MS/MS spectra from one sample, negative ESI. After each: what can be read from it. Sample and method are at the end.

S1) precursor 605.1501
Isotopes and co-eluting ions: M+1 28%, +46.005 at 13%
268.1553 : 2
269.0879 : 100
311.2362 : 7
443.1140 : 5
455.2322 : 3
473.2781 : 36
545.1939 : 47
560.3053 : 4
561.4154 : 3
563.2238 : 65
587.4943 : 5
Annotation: Tentative composition C28H29O15-. A better scan would help confirm this. Much of the strong signal is not assigned to this ion. Eluted at 68.2 min. CE 35.

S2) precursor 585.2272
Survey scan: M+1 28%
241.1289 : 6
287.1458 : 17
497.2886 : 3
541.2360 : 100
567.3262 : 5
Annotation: Neutral losses: CO2 to 541.2360. Formula candidates: C21H37N4O15- 0.16. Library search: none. Eluted at 68.2 min. CE 35.

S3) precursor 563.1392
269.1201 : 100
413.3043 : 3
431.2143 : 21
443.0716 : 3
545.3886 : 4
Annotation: Composition C26H27O14-; not identified further. A better scan would help confirm this. The spectrum may be mixed. Eluted at 68.3 min. CE 35.

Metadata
Listed for the study as a whole: Petroselinum crispum, blank sample
Instrument: LTQ-FT (Thermo Fisher Scientific)
Sample: organism: Petroselinum crispum; cultivar: Paramount; tissue: shoot; treatment: cultivation shelf grown, 15N labeled
Project: LC-MS analysis of parsley
Repository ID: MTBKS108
